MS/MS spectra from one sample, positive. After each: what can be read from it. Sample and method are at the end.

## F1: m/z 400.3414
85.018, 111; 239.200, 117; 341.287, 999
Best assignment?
Ion formula C23H46NO4+; adduct and structure open. Some main peaks are unassigned, so the spectrum may be mixed. RT 7.2 min.

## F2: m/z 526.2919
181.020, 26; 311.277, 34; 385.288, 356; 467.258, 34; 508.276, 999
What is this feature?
Ion formula probably C27H45NO7P+. This scan alone may not settle the call. RT 6.7 min.

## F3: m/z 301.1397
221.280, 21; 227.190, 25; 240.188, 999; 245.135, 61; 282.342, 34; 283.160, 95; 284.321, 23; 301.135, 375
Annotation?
Ion formula C16H22NaO4+; adduct and structure open. This ion alone may not settle the call. RT 7.3 min.

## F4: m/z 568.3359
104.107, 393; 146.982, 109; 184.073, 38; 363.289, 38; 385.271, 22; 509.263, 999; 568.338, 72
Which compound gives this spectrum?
Likely formula C28H52NO7P ([M+Na]+, ion C28H52NNaO7P+). (p = 0.93). RT 7.4 min.
Fragment ions: 104.107 C5H14NO+; 146.982 C2H5NaO4P+; 509.263 C25H43NaO7P+ (loss of C3H9N); 568.338 C28H52NNaO7P+ (precursor)

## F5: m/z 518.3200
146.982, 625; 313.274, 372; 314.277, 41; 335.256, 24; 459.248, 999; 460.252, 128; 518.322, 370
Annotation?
A weak lead: LPC 16:0, C24H50NO7P, [M+Na]+. (p = 0.64). RT 7.2 min.
Fragment ions: 146.982 C2H5NaO4P+; 313.274 C19H37O3+; 459.248 C21H41NaO7P+ (loss of C3H9N); 518.322 C24H50NNaO7P+ (precursor)

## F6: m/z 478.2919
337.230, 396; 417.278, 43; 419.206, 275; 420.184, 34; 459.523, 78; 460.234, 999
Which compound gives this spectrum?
Ion formula C23H45NO7P+; adduct and structure open. This scan alone may not settle the call. RT 7.2 min.

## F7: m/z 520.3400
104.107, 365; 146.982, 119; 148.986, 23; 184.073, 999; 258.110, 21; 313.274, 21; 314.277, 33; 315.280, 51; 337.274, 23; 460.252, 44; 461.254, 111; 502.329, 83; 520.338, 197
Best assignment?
A weak lead: LPC 18:2, C26H50NO7P, [M+H]+. (p = 0.60). RT 7.3 min.
Fragment ions: 104.107 C5H14NO+; 184.073 C5H15NO4P+; 502.329 C26H49NO6P+ (loss of H2O); 520.338 C26H51NO7P+ (precursor)

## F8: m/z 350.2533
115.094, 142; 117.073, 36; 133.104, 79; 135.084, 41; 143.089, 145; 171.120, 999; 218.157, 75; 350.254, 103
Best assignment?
Tentative formulas, best first: C18H40NOS2+ (82% of fragment height). RT 7.4 min.

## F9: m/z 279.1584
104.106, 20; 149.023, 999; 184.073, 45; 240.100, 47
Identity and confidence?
Tentatively Dibutyl phthalate, CCCCOC(=O)c1ccccc1C(=O)OCCCC or a related isomer (C16H22O4, [M+H]+). (p = 0.51). RT 6.9 min.
Fragment ions: 149.023 C8H5O3+
Chance of each structure for C16H22O4 [M+H]+: Dibutyl phthalate, CCCCOC(=O)c1ccccc1C(=O)OCCCC, p=0.51; Diisobutyl phthalate, CC(C)COC(=O)c1ccccc1C(=O)OCC(C)C, p=0.07; MEHP, CCCCC(CC)COC(=O)c1ccccc1C(=O)O, p=0.05; not listed, p=0.37

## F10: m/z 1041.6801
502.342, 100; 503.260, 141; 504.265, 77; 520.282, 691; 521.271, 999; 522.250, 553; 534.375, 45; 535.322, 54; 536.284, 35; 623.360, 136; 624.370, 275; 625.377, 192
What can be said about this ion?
Ion formula probably C52H101N2O14P2+. The selected precursor is its M+2 isotope peak. RT 6.9 min.

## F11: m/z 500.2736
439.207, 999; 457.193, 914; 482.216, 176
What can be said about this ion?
Ion formula C23H44NNaO7P+; adduct and structure open. This scan alone may not settle the call. Some main peaks are unassigned, so the spectrum may be mixed. RT 7.0 min.

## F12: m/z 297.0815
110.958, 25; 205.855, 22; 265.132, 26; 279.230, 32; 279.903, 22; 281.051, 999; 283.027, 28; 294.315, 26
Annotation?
Tentatively Fluzinamide, CNC(=O)N1CC(Oc2cccc(C(F)(F)F)c2)C1 (C12H13F3N2O2, [M+Na]+). (p = 0.62). RT 6.7 min.
Fragment ions: 281.051 C11H9F3N2NaO2+ (loss of CH4)
Chance of each structure for C12H13F3N2O2 [M+Na]+: Fluzinamide, CNC(=O)N1CC(Oc2cccc(C(F)(F)F)c2)C1, p=0.62; not listed, p=0.38

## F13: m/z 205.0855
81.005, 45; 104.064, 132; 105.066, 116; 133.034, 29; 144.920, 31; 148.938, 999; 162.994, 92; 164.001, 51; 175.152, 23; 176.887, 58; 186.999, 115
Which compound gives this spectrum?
Ion formula probably C12H13O3+. This scan alone may not settle the call. Some main peaks are unassigned, so the spectrum may be mixed. RT 7.4 min.

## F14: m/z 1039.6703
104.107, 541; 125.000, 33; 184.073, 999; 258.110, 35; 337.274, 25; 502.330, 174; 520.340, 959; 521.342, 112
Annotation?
Ion formula probably C52H101N2O14P2+. Class: Glycerophospholipids. (p = 0.84). RT 6.8 min.
Fragment ions: 104.107 C5H14NO+; 184.073 C5H15NO4P+

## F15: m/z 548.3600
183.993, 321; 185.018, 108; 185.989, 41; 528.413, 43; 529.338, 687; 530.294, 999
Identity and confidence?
Ion formula C28H53NO7P+; adduct and structure open. The selected precursor is its M+2 isotope peak. RT 7.3 min.

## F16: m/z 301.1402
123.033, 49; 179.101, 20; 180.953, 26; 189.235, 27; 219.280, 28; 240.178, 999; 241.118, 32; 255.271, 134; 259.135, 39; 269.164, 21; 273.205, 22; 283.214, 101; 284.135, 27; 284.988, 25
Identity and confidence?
Ion formula C16H22NaO4+; adduct and structure open. This ion alone may not settle the call. RT 6.8 min.

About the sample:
Source: Homo sapiens
Instrument: LTQ Velos ETD
Material: blood plasma
Method: LC-MS/MS lipidomics, positive mode
Clinical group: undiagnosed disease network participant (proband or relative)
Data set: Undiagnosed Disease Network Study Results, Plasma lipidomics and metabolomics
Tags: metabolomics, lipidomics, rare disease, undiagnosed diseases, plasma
